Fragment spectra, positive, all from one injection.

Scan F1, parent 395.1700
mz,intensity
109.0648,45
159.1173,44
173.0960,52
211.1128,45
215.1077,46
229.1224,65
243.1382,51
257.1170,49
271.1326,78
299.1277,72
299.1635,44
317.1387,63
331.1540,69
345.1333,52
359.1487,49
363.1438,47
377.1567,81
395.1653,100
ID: Ion C20H27O8+, likely [M+H]+ of C20H26O8; structure open. Retention time: 6.5 min.
Fragment ions: 109.0648 = C7H9O+; 159.1173 = C12H15+; 173.0960 = C12H13O+; 211.1128 = C15H15O+ (loss of C5H12O7); 215.1077 = C14H15O2+ (loss of C6H12O6); 229.1224 = C15H17O2+ (loss of C5H10O6); 243.1382 = C16H19O2+ (loss of C4H8O6); 257.1170 = C16H17O3+ (loss of C4H10O5); 271.1326 = C17H19O3+ (loss of C3H8O5); 299.1277 = C18H19O4+ (loss of C2H8O4); 299.1635 = C19H23O3+ (loss of CH4O5); 317.1387 = C18H21O5+ (loss of C2H6O3); 331.1540 = C19H23O5+ (loss of CH2O2 + H2O); 345.1333 = C19H21O6+ (loss of CH6O2); 359.1487 = C20H23O6+ (loss of 2 H2O); 363.1438 = C19H23O7+ (loss of CH4O)

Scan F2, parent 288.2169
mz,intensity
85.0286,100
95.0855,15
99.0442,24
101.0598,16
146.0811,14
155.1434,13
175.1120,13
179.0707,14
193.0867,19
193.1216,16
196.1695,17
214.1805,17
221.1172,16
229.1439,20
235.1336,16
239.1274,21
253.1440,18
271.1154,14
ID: Tentative composition C15H30NO4+. Retention time: 6.5 min.
Fragment ions: 85.0286 = C4H5O2+; 95.0855 = C7H11+ (loss of C8H19NO4); 99.0442 = C5H7O2+ (loss of C10H23NO2); 101.0598 = C5H9O2+ (loss of C10H21NO2); 146.0811 = C6H12NO3+ (loss of C9H18O); 155.1434 = C10H19O+ (loss of C5H11NO3); 175.1120 = C12H15O+ (loss of C3H15NO3); 193.1216 = C12H17O2+ (loss of C3H13NO2); 196.1695 = C12H22NO+ (loss of C3H8O3); 214.1805 = C12H24NO2+ (loss of C3H6O2); 229.1439 = C12H21O4+ (loss of C3H9N)

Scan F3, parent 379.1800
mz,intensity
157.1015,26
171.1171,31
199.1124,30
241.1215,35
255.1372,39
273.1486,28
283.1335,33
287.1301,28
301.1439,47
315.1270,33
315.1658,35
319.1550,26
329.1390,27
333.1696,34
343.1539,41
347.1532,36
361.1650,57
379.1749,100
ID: Reads as calcium adduct ion (CaC16H34NO4Cl+). Retention time: 6.5 min.

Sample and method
Source given for the study: environmental samples
Acquired on: Q Exactive
Preparation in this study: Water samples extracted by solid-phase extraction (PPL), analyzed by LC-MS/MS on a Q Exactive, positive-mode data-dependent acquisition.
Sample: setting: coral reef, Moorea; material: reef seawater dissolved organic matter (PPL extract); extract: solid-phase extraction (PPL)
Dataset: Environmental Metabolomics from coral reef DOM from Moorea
